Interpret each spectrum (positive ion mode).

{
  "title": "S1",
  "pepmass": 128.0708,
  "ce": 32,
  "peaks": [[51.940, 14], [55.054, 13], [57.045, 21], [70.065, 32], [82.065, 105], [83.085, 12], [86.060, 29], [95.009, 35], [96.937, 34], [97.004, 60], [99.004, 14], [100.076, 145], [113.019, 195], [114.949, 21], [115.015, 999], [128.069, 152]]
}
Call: Best ion formula, uncertain: C6H10NO2+. The call may need more than this one scan. Some main peaks are unassigned, so the spectrum may be mixed. RT = 908 s

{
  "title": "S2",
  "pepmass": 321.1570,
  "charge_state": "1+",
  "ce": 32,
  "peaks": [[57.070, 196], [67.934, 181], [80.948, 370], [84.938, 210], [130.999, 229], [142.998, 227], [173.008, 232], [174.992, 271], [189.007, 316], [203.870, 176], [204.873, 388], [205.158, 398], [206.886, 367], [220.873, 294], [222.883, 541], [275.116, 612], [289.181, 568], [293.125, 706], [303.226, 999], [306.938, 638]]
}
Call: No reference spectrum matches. No confident formula. Mass differences fit C2H4 to 293.125, C2H6O to 275.116. By mass alone: 57.070 C4H9+. The spectrum may be mixed. RT = 910 s

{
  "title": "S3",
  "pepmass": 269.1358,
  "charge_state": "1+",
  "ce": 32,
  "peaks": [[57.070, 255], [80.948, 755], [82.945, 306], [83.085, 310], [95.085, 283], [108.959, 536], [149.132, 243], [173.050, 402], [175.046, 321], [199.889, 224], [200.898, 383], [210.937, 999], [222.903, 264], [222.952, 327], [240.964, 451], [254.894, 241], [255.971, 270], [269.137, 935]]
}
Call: Best ion formula, uncertain: C12H22NaO5+. The call may need more than this one scan. Some main peaks are unassigned, so the spectrum may be mixed. The spectrum may be mixed. RT = 912 s

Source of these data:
Organism or sample type: Homo sapiens
MS platform: Thermo Q Exactive HF-X Orbitrap
Preparation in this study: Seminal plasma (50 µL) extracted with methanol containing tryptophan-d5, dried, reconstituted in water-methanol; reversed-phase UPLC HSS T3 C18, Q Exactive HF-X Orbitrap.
Material: seminal plasma
Clinical group: normal semen quality
Birth outcome: Live birth
Sample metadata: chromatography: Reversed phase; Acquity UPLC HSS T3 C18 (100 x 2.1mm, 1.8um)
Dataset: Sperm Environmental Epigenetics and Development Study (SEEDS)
